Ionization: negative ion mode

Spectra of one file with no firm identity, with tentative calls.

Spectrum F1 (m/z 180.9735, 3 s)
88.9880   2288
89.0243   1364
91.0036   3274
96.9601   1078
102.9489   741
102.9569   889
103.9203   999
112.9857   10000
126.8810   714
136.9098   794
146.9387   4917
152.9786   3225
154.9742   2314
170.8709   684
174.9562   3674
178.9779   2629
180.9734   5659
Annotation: Likely inorganic or metal-containing ion.

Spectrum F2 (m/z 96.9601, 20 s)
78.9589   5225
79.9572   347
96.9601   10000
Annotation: The ion is HO4S-. May be an in-source fragment.

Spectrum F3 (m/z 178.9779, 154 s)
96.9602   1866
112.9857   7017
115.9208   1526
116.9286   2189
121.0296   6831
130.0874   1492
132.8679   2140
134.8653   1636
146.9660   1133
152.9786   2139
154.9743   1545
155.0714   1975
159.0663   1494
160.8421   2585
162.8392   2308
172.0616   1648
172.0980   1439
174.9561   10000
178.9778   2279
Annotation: Likely inorganic or metal-containing ion.

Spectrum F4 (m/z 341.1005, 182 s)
78.9590   10000 (O3P-)
152.9959   5415 (C3H6O5P- loss of C9H16O4)
341.1008   8418 (C12H22O9P- (precursor))
Annotation: Tentatively the lipid LPA 9:1;O2 (C12H23O9P, [M-H]-).

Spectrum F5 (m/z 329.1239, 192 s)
177.0558   7305 (C10H9O3- loss of C5H12O5)
195.0664   10000 (C10H11O4- loss of C5H10O4)
Annotation: The ion is C15H21O8-. A better scan would help confirm this.

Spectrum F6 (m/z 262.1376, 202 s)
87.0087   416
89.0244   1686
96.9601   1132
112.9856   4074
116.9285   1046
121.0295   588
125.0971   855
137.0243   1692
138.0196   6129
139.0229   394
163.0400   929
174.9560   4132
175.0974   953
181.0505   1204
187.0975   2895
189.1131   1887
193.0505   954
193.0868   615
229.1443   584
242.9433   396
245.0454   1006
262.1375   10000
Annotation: The ion is C12H21O6-. What was isolated is the M+1 isotope of that ion.

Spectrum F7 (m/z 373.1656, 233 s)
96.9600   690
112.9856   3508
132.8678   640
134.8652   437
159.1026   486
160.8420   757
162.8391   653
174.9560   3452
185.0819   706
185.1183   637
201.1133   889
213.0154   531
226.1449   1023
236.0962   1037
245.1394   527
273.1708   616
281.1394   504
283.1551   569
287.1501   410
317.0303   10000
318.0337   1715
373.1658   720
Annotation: The ion is C21H25O6-. This ion alone may not settle the call. Some main peaks are unassigned, so the spectrum may be mixed.

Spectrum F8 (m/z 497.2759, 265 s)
393.2652   10000 (C23H37O5- loss of C3H4O4)
421.2602   8872 (C24H37O6- loss of C2H4O3)
Annotation: Best ion formula, uncertain: C26H41O9-.

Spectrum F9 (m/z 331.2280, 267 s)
257.1910   1147 (C18H25O- loss of C3H6O2)
313.2175   1636 (C21H29O2- loss of H2O)
331.2281   10000 (C21H31O3- (precursor))
Annotation: The ion is C21H31O3-.

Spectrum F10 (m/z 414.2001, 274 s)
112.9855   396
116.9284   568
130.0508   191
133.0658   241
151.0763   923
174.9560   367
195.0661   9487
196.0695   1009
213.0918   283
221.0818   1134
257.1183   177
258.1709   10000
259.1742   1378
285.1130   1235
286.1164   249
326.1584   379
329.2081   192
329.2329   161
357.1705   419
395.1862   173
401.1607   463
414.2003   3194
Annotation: The ion is C24H29O6-. What was isolated is the M+1 isotope of that ion.

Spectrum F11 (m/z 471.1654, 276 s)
73.0293   2668 (C3H5O2-)
87.0088   1335 (C3H3O3-)
109.0296   10000 (C6H5O2-)
117.0194   7061 (C4H5O4-)
181.0142   4512 (C8H5O5-)
253.1234   1816 (C17H17O2-)
327.1602   3354 (C20H23O4- loss of C5H4O5)
355.1534   1290
383.1864   3430 (C23H27O5- loss of C2O4)
427.1753   2495 (C24H27O7- loss of CO2)
471.1651   5674 (C25H27O9- (precursor))
Annotation: Best ion formula, uncertain: C25H27O9-.

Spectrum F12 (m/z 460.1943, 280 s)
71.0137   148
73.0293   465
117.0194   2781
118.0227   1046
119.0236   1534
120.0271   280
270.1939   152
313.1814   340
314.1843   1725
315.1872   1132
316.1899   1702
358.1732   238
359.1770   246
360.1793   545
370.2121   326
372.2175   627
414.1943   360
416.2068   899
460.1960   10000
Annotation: Small ions: 117.0194 C4H5O4-, 73.0293 C3H5O2-, 71.0137 C3H3O2-. Formula: undetermined. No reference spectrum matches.

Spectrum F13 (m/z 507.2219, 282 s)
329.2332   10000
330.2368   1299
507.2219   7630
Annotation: The ion is C26H35O10-. This ion alone may not settle the call.

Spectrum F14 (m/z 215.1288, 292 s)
101.0609   10000 (C5H9O2- loss of C6H10O2)
171.1392   1067 (C10H19O2- loss of CO2)
Annotation: Likely formula C11H20O4 ([M-H]-, ion C11H19O4-).

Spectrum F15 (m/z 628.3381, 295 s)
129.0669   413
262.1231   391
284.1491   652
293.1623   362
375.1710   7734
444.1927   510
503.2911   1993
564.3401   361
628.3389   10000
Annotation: Small ions: 129.0669 C5H9N2O2-. Tentative formulas, best first: C29H50N5O8S- (score 0.31, explains 100%). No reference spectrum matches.

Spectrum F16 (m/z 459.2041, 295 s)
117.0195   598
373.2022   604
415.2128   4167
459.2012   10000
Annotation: Likely formula C26H28N4O4 ([M-H]-, ion C26H27N4O4-).

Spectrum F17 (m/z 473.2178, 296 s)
431.2070   489 (C24H31O7- loss of C2H2O)
432.2103   105
473.2179   10000 (C26H33O8- (precursor))
Annotation: The ion is C26H33O8-. Class: Steroids and steroid derivatives. This ion alone may not settle the call.

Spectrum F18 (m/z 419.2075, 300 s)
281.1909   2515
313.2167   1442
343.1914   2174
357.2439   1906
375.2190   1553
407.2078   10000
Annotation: Tentative formulas, best first: C23H31O7- (score 0.82, explains 74%). If C23H31O7-: main product ions: 343.1914 C21H27O4-, 313.2167 C21H29O2-, 281.1909 C20H25O-. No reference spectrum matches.

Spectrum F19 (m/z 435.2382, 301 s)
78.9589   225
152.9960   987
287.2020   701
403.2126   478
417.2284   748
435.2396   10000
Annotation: Mass differences fit H2O to 417.2284, CH4O to 403.2126. Formula: undetermined. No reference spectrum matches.

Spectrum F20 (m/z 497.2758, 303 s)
393.2653   4143 (C23H37O5- loss of C3H4O4)
421.2603   10000 (C24H37O6- loss of C2H4O3)
Annotation: Best ion formula, uncertain: C26H41O9-.

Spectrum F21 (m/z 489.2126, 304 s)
201.1496   242
221.0971   381
313.1809   357
397.2021   10000 (C24H29O5- loss of C2H4O4)
398.2053   2681
399.2081   410
401.1603   487 (C22H25O7- loss of C4H8O2)
431.2078   182
441.1919   3755 (C25H29O7- loss of CH4O2)
442.1953   1084
443.1978   138
445.2231   7104 (C25H33O7- loss of CO2)
446.2264   1969
447.2285   339
455.1710   317
457.1868   508 (C25H29O8- loss of CH4O)
463.2336   330
471.1659   193
473.2181   181
477.2129   361
485.1816   966
486.1848   289
Annotation: Best ion formula, uncertain: C26H33O9-.

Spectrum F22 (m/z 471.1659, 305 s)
73.0294   1417 (C3H5O2-)
117.0194   4280 (C4H5O4-)
125.0972   2057 (C8H13O-)
327.1601   1753 (C20H23O4- loss of C5H4O5)
371.1476   1382
383.1896   1570
413.1601   1810 (C23H25O7- loss of C2H2O2)
443.1700   2676 (C24H27O8- loss of CO)
471.1670   10000 (C25H27O9- (precursor))
Annotation: Best ion formula, uncertain: C25H27O9-.
